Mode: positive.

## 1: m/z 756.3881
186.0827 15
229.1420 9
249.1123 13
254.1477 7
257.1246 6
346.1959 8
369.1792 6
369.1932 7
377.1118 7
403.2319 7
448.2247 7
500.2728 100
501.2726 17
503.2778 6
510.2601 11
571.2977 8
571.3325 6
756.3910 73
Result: Unknown. Retention time: 2.5 min.

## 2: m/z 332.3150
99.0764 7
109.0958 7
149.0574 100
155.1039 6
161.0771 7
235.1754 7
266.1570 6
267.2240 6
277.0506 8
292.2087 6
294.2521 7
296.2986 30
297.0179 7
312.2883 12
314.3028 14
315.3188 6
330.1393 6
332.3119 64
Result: Ion formula probably C19H42NO3+. Retention time: 4.3 min.

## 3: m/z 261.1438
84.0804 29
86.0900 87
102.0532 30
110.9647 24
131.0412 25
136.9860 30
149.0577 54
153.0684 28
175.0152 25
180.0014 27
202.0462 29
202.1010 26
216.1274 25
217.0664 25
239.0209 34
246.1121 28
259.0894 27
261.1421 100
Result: Fragments with one fitting formula: 102.0532 C4H8NO2+, 84.0804 C5H10N+. Possible markers: 84.0804 (lysine or pipecolate immonium). Retention time: 0.5 min.

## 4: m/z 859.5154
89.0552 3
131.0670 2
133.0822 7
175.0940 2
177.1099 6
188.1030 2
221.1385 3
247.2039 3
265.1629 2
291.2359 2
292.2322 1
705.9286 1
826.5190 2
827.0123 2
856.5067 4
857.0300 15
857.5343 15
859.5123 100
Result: No annotation. Retention time: 4.6 min.

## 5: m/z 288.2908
83.0800 6
113.1260 7
121.0998 7 C9H13+ loss of C8H25NO2
134.0953 11
137.0012 9
138.1315 7
176.9531 9
176.9819 6
216.1431 11
219.0749 6
226.2481 13
240.2659 22 C16H34N+ loss of CH4O2
252.2776 15
270.2778 100 C17H36NO+ loss of H2O
271.0821 8
271.2802 25
281.1451 8
288.2878 55 precursor
Result: C17H38NO2+; most likely C17H37NO2 as [M+H]+. No structure assigned. Retention time: 4.2 min.

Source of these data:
Source: Homo sapiens
Instrument: maXis
Study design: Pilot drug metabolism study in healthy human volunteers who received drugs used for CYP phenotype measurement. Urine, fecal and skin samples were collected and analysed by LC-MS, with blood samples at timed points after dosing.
Material: skin
Clinical group: healthy
Data set: DrugMetabolism
